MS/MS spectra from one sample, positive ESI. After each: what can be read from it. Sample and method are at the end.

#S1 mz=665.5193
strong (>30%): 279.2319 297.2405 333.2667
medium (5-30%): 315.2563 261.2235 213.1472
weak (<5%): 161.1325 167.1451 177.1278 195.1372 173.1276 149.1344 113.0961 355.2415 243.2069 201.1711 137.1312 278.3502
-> Ion C36H73O10+, likely [2M+H]+ of C18H36O5; structure open. Class: Fatty Acyls. Another ion of the same compound would help confirm this. Retention 21.3 min.
Peaks: m/z 161.1325 C12H17+ | m/z 261.2235 C18H29O+ | m/z 279.2319 C18H31O2+ | m/z 333.2667 C18H37O5+

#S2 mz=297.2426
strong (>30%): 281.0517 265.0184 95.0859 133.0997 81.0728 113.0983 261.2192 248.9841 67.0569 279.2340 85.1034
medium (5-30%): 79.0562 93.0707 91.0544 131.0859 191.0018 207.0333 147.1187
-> Best ion formula, uncertain: C18H33O3+. Some main peaks are unassigned, so the spectrum may be mixed. Retention 21.3 min.

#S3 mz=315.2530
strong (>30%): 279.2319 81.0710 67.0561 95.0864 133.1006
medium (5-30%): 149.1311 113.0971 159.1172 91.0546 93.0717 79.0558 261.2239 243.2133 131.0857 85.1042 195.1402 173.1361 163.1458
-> Ion C18H35O4+, likely [M+H]+ of C18H34O4; structure open. Class: Fatty Acyls. Retention 21.3 min.
Peaks: m/z 81.0710 C6H9+ | m/z 91.0546 C7H7+ | m/z 95.0864 C7H11+ | m/z 113.0971 C7H13O+ | m/z 131.0857 C10H11+ | m/z 133.1006 C10H13+ | m/z 159.1172 C12H15+ | m/z 261.2239 C18H29O+ (3 H2O lost) | m/z 279.2319 C18H31O2+ (2 H2O lost)

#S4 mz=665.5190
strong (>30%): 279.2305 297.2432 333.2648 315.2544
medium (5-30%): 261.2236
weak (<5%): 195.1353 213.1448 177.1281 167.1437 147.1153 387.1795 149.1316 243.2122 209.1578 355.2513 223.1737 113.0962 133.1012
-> Ion formula C36H73O10+; adduct and structure open. Class: Fatty Acyls. Retention 21.3 min.
Peaks: m/z 261.2236 C18H29O+ | m/z 297.2432 C18H33O3+ | m/z 315.2544 C18H35O4+ | m/z 333.2648 C18H37O5+

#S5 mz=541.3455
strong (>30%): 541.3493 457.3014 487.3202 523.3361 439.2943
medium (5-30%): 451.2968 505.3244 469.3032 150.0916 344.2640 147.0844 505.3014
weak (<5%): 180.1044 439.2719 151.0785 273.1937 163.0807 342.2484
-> Mass differences fit H2O to 523.3361, 2 H2O to 505.3244. No confident formula. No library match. Retention 21.3 min.

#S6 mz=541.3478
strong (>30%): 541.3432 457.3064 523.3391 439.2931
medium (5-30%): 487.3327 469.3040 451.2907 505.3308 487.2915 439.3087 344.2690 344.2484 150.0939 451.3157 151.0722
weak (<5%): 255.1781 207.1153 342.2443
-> Mass differences fit H2O to 523.3391, 2 H2O to 505.3308. No confident formula. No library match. Retention 21.4 min.

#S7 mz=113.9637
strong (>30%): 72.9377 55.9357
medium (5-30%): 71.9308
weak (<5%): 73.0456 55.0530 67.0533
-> Likely inorganic or metal-containing ion. Retention 21.4 min.

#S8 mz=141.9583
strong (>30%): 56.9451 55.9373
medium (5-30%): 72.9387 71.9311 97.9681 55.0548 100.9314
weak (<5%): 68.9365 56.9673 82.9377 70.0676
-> Likely inorganic or metal-containing ion. Retention 21.4 min.

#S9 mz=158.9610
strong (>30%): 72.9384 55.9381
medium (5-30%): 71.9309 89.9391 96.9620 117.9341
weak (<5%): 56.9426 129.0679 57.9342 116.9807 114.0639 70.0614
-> Likely inorganic or metal-containing ion. Retention 21.4 min.

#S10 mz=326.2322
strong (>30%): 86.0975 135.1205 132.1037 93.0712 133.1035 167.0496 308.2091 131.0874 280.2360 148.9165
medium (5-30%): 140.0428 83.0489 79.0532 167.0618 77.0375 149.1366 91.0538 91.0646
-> Ion formula C18H32NO4+; adduct and structure open. Some main peaks are unassigned, so the spectrum may be mixed. Retention 21.4 min.

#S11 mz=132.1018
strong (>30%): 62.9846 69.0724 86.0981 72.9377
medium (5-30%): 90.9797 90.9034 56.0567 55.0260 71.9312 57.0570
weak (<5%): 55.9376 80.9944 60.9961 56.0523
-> Ion formula C6H14NO2+; adduct and structure open. Some main peaks are unassigned, so the spectrum may be mixed. Retention 21.4 min.

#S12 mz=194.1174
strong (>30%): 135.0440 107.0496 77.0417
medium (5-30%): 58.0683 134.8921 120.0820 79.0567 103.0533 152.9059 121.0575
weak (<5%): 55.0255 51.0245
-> Best ion formula, uncertain: C11H16NO2+. The call may need more than this one scan. Retention 21.4 min.
Peaks: m/z 107.0496 C7H7O+ (C4H9NO lost) | m/z 120.0820 C8H10N+ (C3H6O2 lost) | m/z 135.0440 C8H7O2+ (C3H9N lost)

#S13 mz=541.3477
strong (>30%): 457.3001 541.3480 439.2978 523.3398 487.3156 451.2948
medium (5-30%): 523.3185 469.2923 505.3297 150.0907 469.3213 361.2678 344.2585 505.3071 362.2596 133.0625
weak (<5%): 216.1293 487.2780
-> Mass differences fit H2O to 523.3398, 2 H2O to 505.3297, 3 H2O to 487.3156. No confident formula. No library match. Retention 21.4 min.

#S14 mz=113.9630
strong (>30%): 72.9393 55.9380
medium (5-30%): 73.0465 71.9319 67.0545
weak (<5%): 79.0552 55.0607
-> Likely inorganic or metal-containing ion. Retention 21.4 min.

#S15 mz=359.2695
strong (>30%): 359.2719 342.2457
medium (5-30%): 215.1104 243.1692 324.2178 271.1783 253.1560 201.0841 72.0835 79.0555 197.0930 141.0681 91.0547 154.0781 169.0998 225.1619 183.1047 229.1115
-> Mass differences fit NH3 to 342.2457. Low-mass fragments fit 91.0547 C7H7+, 79.0555 C6H7+. No confident formula. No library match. Retention 21.4 min.

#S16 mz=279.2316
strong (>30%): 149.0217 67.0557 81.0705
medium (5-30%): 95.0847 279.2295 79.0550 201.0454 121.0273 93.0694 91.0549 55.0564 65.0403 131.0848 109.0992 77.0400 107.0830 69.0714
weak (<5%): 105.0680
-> Ion formula C18H31O2+; adduct and structure open. This scan alone may not settle the call. Retention 21.4 min.

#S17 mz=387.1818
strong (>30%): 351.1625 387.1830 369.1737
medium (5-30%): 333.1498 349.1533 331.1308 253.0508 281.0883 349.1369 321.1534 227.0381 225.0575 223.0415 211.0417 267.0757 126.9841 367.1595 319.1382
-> Mass differences fit H2O to 369.1737, 2 H2O to 351.1625, 3 H2O to 333.1498. Candidate ion formulas, none certain: C20H24FN4O3+ 0.16. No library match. Retention 21.4 min.

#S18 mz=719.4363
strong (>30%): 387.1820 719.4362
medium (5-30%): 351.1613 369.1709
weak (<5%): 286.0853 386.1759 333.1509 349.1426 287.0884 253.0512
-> Candidate ion formulas, none certain: C40H63O11+ 0.30. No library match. Retention 21.5 min.

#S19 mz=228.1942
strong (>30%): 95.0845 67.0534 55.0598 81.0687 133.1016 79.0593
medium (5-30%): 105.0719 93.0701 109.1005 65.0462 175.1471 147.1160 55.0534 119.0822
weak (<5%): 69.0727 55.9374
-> Ion formula C13H26NO2+; adduct and structure open. This scan alone may not settle the call. Retention 21.5 min.

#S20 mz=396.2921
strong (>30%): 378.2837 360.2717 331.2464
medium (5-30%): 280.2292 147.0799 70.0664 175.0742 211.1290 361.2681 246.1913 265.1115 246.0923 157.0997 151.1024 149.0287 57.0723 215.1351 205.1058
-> Mass differences fit H2O to 378.2837, 2 H2O to 360.2717. Low-mass fragments fit 70.0664 C4H8N+. Candidate ion formulas, none certain: C23H42NO2S+ 0.24. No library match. Retention 21.6 min.

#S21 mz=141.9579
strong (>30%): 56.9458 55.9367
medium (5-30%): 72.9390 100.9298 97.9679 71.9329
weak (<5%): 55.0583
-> Likely inorganic or metal-containing ion. Retention 21.6 min.

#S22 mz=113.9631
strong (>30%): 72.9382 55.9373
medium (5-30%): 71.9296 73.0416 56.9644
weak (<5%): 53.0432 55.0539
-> Likely inorganic or metal-containing ion. Retention 21.6 min.

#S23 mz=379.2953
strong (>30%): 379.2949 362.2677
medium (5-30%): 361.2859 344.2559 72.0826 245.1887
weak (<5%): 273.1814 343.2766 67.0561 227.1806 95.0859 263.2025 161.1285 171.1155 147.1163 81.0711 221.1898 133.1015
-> Ion C22H39N2O3+, likely [M+H]+ of C22H38N2O3; structure open. Retention 21.6 min.
Peaks: m/z 81.0711 C6H9+ | m/z 95.0859 C7H11+ | m/z 133.1015 C10H13+ | m/z 147.1163 C11H15+ | m/z 161.1285 C7H17N2O2+ | m/z 221.1898 C15H25O+ | m/z 263.2025 C17H27O2+ | m/z 343.2766 C22H35N2O+ (2 H2O lost) | m/z 361.2859 C22H37N2O2+ (H2O lost) | m/z 362.2677 C22H36NO3+ (NH3 lost) | m/z 379.2949 C22H39N2O3+ precursor

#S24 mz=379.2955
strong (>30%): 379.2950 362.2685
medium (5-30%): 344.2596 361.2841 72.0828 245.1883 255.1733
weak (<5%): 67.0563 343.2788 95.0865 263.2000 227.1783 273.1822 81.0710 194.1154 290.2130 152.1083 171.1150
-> Best ion formula, uncertain: C22H39N2O3+. This scan alone may not settle the call. Retention 21.7 min.
Peaks: m/z 81.0710 C6H9+ | m/z 95.0865 C7H11+ | m/z 152.1083 C9H14NO+ | m/z 245.1883 C12H25N2O3+ | m/z 263.2000 C17H27O2+ | m/z 290.2130 C18H28NO2+ (C4H11NO lost) | m/z 344.2596 C22H34NO2+ (H2O + NH3 lost) | m/z 361.2841 C22H37N2O2+ (H2O lost) | m/z 362.2685 C22H36NO3+ (NH3 lost) | m/z 379.2950 C22H39N2O3+ precursor

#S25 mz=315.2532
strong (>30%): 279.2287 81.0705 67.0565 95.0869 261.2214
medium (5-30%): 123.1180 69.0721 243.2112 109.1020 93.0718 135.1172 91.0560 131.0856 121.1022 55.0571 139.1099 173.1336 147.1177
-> Ion formula C18H35O4+; adduct and structure open. Class: Fatty Acyls. Retention 21.7 min.
Peaks: m/z 81.0705 C6H9+ | m/z 95.0869 C7H11+ | m/z 109.1020 C8H13+ | m/z 121.1022 C9H13+ | m/z 123.1180 C9H15+ | m/z 131.0856 C10H11+ | m/z 135.1172 C10H15+ | m/z 147.1177 C11H15+ | m/z 173.1336 C13H17+ | m/z 243.2112 C18H27+ (H8O4 lost) | m/z 261.2214 C18H29O+ (3 H2O lost)

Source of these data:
Source given for the study: vinegar
Instrument: Agilent 5977B,  TripleTOF5600
Material: commercial vinegar
Title: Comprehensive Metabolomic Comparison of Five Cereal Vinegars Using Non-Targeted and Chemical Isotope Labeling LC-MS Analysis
Tags: GC-MS, LC-MS
